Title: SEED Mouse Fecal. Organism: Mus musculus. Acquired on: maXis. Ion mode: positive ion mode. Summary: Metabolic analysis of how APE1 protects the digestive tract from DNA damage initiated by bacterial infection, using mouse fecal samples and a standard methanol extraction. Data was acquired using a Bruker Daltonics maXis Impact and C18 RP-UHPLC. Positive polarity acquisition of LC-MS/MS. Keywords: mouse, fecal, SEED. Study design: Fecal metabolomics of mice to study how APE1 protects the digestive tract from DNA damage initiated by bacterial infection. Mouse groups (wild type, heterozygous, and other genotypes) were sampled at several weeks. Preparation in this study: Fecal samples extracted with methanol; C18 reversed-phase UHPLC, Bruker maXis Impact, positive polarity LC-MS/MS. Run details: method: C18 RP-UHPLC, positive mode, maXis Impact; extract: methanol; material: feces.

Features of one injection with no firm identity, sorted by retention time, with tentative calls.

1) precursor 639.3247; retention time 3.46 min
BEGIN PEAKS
116.0702 ... 34 C5H10NO2+
120.0804 ... 27 C8H10N+
218.1020 ... 26 C9H16NO5+
236.1127 ... 19 C9H18NO6+
251.1389 ... 26 C13H19N2O3+
263.1385 ... 100 C14H19N2O3+
265.1543 ... 42 C14H21N2O3+
279.1342 ... 34
293.1496 ... 37
295.1650 ... 68 C15H23N2O4+
297.1440 ... 18 C14H21N2O5+
313.1761 ... 65
323.1600 ... 51
331.1871 ... 45
341.1706 ... 33
359.1821 ... 19
440.2177 ... 24
470.2282 ... 28
END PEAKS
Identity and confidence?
Tentative composition C30H47N4O11+. Estimated probability 0.64.
Candidates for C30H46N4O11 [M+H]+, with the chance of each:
- CC(C)CC(NC(=O)C(NCC(=O)C(O)C(O)C(O)CO)C(C)O)C(=O)NC(Cc1ccccc1)C(=O)N1CCCC1C(=O)O (in silico) 0.14
- not listed 0.86

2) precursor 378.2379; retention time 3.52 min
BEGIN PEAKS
70.0651 ... 11 C4H8N+
72.0816 ... 22 C4H10N+
86.0965 ... 93 C5H12N+
101.0710 ... 12 C4H9N2O+
110.0700 ... 12 C5H8N3+
120.0803 ... 100 C8H10N+
136.0771 ... 9
147.1130 ... 10 C6H15N2O2+
159.0923 ... 10 C10H11N2+
166.0863 ... 15 C9H12NO2+
172.1136 ... 35
176.1051 ... 9 C11H14NO+
185.1641 ... 64 C10H21N2O+
187.1439 ... 16 C9H19N2O2+
213.1593 ... 8 C11H21N2O2+
217.1352 ... 18 C13H17N2O+
221.1320 ... 7 C17H17+
229.1536 ... 20 C11H21N2O3+
END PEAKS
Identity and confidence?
Tentatively Val-Leu-Phe, CC(C)CC(NC(=O)C(N)C(C)C)C(=O)NC(Cc1ccccc1)C(=O)O or a related isomer (C20H31N3O4, [M+H]+). Class: Polypeptides. Estimated probability 0.51.

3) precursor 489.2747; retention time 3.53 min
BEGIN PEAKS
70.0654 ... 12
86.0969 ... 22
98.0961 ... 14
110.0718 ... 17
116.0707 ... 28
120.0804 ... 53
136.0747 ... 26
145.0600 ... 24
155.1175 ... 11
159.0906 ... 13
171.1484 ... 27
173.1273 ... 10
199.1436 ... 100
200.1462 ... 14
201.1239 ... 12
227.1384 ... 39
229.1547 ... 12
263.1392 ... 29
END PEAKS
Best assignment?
Small ions: 116.0707 C5H10NO2+, 98.0961 C6H12N+, 86.0969 C5H12N+, 70.0654 C4H8N+.

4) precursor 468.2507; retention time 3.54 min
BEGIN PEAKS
86.0964 ... 12 C5H12N+
110.0712 ... 11 C5H8N3+
120.0804 ... 24 C8H10N+
129.1015 ... 9 C6H13N2O+
136.0760 ... 14 C8H10NO+
143.1170 ... 9 C7H15N2O+
145.0280 ... 31 C9H5O2+
147.0436 ... 37 C9H7O2+
177.0534 ... 100 C10H9O3+
178.0569 ... 9
204.1009 ... 31 C12H14NO2+
205.1029 ... 9
234.1125 ... 35 C13H16NO3+
275.1762 ... 13
292.2009 ... 20 C16H26N3O2+
305.1894 ... 8 C22H25O+
322.2123 ... 25
468.2466 ... 14 C26H34N3O5+ (precursor)
END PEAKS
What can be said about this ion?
Tentatively COc1cc(C=CC(=O)NCCCCNCCCNC(=O)C=Cc2ccc(O)cc2)ccc1O or a related isomer (C26H33N3O5, [M+H]+). Estimated probability 0.52.
Candidates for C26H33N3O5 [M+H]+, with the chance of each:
- COc1cc(C=CC(=O)NCCCCNCCCNC(=O)C=Cc2ccc(O)cc2)ccc1O 0.06
- COc1cc(C=CC(=O)NCCCNCCCCNC(=O)C=Cc2ccc(O)cc2)ccc1O 0.05
- COc1cc(C=CC(=O)N(CCCCN)CCCNC(=O)C=Cc2ccc(O)cc2)ccc1O 0.04
- COc1cc(C=CC(=O)N(CCCN)CCCCNC(=O)C=Cc2ccc(O)cc2)ccc1O 0.04
- COc1cc(C=CC(=O)NCCCN(CCCCN)C(=O)C=Cc2ccc(O)cc2)ccc1O 0.03
- not listed 0.78

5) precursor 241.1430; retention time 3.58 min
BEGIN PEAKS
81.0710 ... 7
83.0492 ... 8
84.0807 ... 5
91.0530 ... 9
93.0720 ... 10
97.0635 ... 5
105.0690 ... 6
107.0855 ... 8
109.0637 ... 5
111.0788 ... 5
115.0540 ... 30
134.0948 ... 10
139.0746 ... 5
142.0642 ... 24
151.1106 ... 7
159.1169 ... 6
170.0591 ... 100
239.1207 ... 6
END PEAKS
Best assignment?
Small ions: 81.0710 C6H9+. Candidate ion formulas, none certain: C14H17N4+ (score 0.13, explains 84%).

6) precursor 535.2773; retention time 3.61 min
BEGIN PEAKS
86.0965 ... 23 C5H12N+
110.0714 ... 6 C5H8N3+
112.0744 ... 8 C6H10NO+
116.0701 ... 46 C5H10NO2+
120.0803 ... 46 C8H10N+
130.0859 ... 17 C6H12NO2+
132.0648 ... 52 C5H10NO3+
136.0765 ... 10 C8H10NO+
173.1277 ... 7 C8H17N2O2+
225.1594 ... 39 C12H21N2O2+
243.1708 ... 12 C12H23N2O3+
245.1486 ... 100 C11H21N2O4+
246.1522 ... 13
253.1545 ... 18 C13H21N2O3+
263.1385 ... 63 C14H19N2O3+
264.1412 ... 14
271.1660 ... 7
273.1435 ... 29 C12H21N2O5+
END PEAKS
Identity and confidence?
C26H39N4O8+; most likely C26H38N4O8 as [M+H]+. No structure assigned. Class: Polypeptides. This scan alone may not settle the call. Estimated probability 0.86.

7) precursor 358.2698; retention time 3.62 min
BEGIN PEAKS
84.0792 ... 3
86.0965 ... 100 C5H12N+
87.0985 ... 8
103.0554 ... 4
110.0706 ... 6 C5H8N3+
120.0799 ... 8 C8H10N+
130.0637 ... 5 C9H8N+
130.0835 ... 4
135.1133 ... 3
145.1009 ... 4
156.1053 ... 3
187.1458 ... 3
199.1797 ... 39 C11H23N2O+
200.1805 ... 4
204.0639 ... 4
227.1719 ... 5
245.1831 ... 11 C12H25N2O3+
356.2060 ... 3
END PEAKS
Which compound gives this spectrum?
C18H36N3O4+; most likely C18H35N3O4 as [M+H]+. No structure assigned. Estimated probability 0.93.
Candidates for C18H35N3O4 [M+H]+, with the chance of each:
- Leu-leu-leu, CC(C)CC(N)C(=O)NC(CC(C)C)C(=O)NC(CC(C)C)C(=O)O 0.15
- Ile-Ile-Ile, CCC(C)C(N)C(=O)NC(C(=O)NC(C(=O)O)C(C)CC)C(C)CC 0.04
- not listed 0.81

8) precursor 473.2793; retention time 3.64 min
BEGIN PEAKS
70.0650 ... 5 C4H8N+
86.0966 ... 11 C5H12N+
101.0708 ... 5 C4H9N2O+
116.0701 ... 29 C5H10NO2+
120.0804 ... 56 C8H10N+
136.0760 ... 4 C8H10NO+
142.1225 ... 6 C8H16NO+
143.1167 ... 6 C7H15N2O+
159.0909 ... 3
169.1326 ... 3
171.1121 ... 4
187.1432 ... 100 C9H19N2O2+
188.1483 ... 4
215.1383 ... 26 C10H19N2O3+
228.1307 ... 3
229.1553 ... 5 C11H21N2O3+
263.1387 ... 29 C14H19N2O3+
360.1914 ... 4 C16H30N3O4S+
END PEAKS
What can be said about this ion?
Tentative composition C22H41N4O5S+. The call may need more than this one scan. Estimated probability 0.66.

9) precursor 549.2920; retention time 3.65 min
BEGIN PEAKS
86.0964 ... 8 C5H12N+
100.0756 ... 12 C5H10NO+
116.0701 ... 30 C5H10NO2+
120.0803 ... 21 C8H10N+
146.0804 ... 100 C6H12NO3+
147.0828 ... 6
159.0902 ... 3
213.1583 ... 4
239.1748 ... 11 C13H23N2O2+
241.1544 ... 4 C12H21N2O3+
259.1645 ... 72 C12H23N2O4+
260.1673 ... 10
263.1380 ... 41 C14H19N2O3+
264.1414 ... 6
267.1699 ... 5 C14H23N2O3+
287.1593 ... 29 C13H23N2O5+
288.1613 ... 6
434.2266 ... 4
END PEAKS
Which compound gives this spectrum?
Tentative composition C27H41N4O8+. Estimated probability 0.63.

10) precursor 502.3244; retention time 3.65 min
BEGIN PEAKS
86.0966 ... 88 C5H12N+
110.0693 ... 17 C5H8N3+
120.0801 ... 33 C8H10N+
136.0740 ... 21
143.1175 ... 24 C7H15N2O+
155.1170 ... 18 C8H15N2O+
159.0895 ... 20 C10H11N2+
171.1126 ... 96 C8H15N2O2+
173.1286 ... 86 C8H17N2O2+
201.1229 ... 47 C9H17N2O3+
212.1392 ... 29 C10H18N3O2+
230.1509 ... 15
240.1329 ... 100 C11H18N3O3+
245.1859 ... 27 C12H25N2O3+
258.1429 ... 94
259.1475 ... 18
325.2223 ... 26
343.2336 ... 32
END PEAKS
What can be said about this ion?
Tentative composition C23H44N5O7+. Estimated probability 0.65.

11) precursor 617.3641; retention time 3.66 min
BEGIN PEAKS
86.0956 ... 7 C5H12N+
120.0797 ... 11 C8H10N+
147.0764 ... 14 C5H11N2O3+
227.1019 ... 7
233.1644 ... 21 C14H21N2O+
244.1286 ... 100 C10H18N3O4+
245.1323 ... 11
261.1590 ... 13 C15H21N2O2+
331.9525 ... 7
357.2131 ... 5
393.9704 ... 12
413.9778 ... 7
415.9741 ... 5
455.9864 ... 11
475.9926 ... 13
477.9883 ... 18
540.0060 ... 51
558.0153 ... 19
END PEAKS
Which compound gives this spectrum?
C31H49N6O7+; most likely C31H48N6O7 as [M+H]+. No structure assigned. Class: Polypeptides. Estimated probability 0.88.

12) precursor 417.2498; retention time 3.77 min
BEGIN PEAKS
72.0810 ... 8 C4H10N+
86.0965 ... 9 C5H12N+
99.0918 ... 8 C5H11N2+
127.0860 ... 61 C6H11N2O+
130.0641 ... 15 C9H8N+
132.0803 ... 17 C9H10N+
137.0596 ... 8 C8H9O2+
144.0801 ... 17 C10H10N+
159.0909 ... 100 C10H11N2+
160.0953 ... 11
170.0588 ... 10 C11H8NO+
187.0851 ... 17 C11H11N2O+
213.1391 ... 8 C14H17N2+
220.1314 ... 8 C13H18NO2+
250.1428 ... 8 C14H20NO3+
258.1591 ... 27 C15H20N3O+
301.1547 ... 33 C17H21N2O3+
302.1567 ... 7
END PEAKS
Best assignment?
C22H33N4O4+; most likely C22H32N4O4 as [M+H]+. No structure assigned. Class: Polypeptides. Estimated probability 0.98.
Candidates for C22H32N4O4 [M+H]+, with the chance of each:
- CC(C)CC(NC(=O)C(Cc1c[nH]c2ccccc12)NC(=O)C(N)C(C)C)C(=O)O 0.08
- CCC(C)C(NC(=O)C(Cc1c[nH]c2ccccc12)NC(=O)C(N)C(C)C)C(=O)O 0.05
- not listed 0.87

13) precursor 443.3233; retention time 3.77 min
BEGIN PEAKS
72.0811 ... 18 C4H10N+
86.0961 ... 57 C5H12N+
107.0496 ... 24 C7H7O+
110.0706 ... 26 C5H8N3+
120.0802 ... 62 C8H10N+
130.0651 ... 19 C9H8N+
130.1235 ... 22 C7H16NO+
136.0748 ... 69 C8H10NO+
159.0913 ... 21 C10H11N2+
171.1503 ... 19 C9H19N2O+
173.1273 ... 18 C8H17N2O2+
185.1647 ... 46 C10H21N2O+
201.1222 ... 17 C9H17N2O3+
206.1176 ... 100 C12H16NO2+
207.1193 ... 20
213.1565 ... 22
278.1772 ... 29
295.2013 ... 45 C16H27N2O3+
END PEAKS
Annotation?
C22H43N4O5+; most likely C22H42N4O5 as [M+H]+. No structure assigned. This scan alone may not settle the call. Estimated probability 0.87.

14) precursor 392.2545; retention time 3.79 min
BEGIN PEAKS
86.0964 ... 80 C5H12N+
87.0994 ... 5
107.0857 ... 5 C8H11+
109.1005 ... 5 C8H13+
120.0803 ... 100 C8H10N+
121.0842 ... 8
166.0853 ... 12 C9H12NO2+
199.1797 ... 27 C11H23N2O+
200.1817 ... 5
201.0893 ... 6 C13H13O2+
233.1647 ... 12 C14H21N2O+
255.1111 ... 5
261.1554 ... 5
279.1706 ... 15
342.2425 ... 10
357.0961 ... 5
359.2719 ... 5
377.2795 ... 12
END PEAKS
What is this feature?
Tentatively Leu-Ile-Phe, CCC(C)C(NC(=O)C(N)CC(C)C)C(=O)NC(Cc1ccccc1)C(=O)O or a related isomer (C21H33N3O4, [M+H]+). Estimated probability 0.52.
Candidates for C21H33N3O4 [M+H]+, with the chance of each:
- Leu-Leu-Phe, CC(C)CC(N)C(=O)NC(CC(C)C)C(=O)NC(Cc1ccccc1)C(=O)O 0.23
- Ile-Leu-Phe, CCC(C)C(N)C(=O)NC(CC(C)C)C(=O)NC(Cc1ccccc1)C(=O)O 0.04
- Leu-Ile-Phe, CCC(C)C(NC(=O)C(N)CC(C)C)C(=O)NC(Cc1ccccc1)C(=O)O 0.03
- not listed 0.70

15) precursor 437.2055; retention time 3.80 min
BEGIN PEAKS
70.0655 ... 4 C4H8N+
86.0969 ... 8 C5H12N+
110.0705 ... 3
116.0701 ... 4 C5H10NO2+
120.0801 ... 25 C8H10N+
129.1015 ... 7 C6H13N2O+
130.0648 ... 3 C9H8N+
147.1114 ... 3 C6H15N2O2+
175.1200 ... 5 C9H16N2Na+
177.1018 ... 7 C10H13N2O+
180.1040 ... 4
201.1251 ... 3
215.1378 ... 4
228.1034 ... 3 C14H14NO2+
422.1801 ... 4
434.2520 ... 4
435.2561 ... 3
437.2036 ... 100 C23H30N2NaO5+ (precursor)
END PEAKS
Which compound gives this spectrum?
Tentative composition C23H30N2NaO5+. Another ion of the same compound would help confirm this. Estimated probability 0.72.
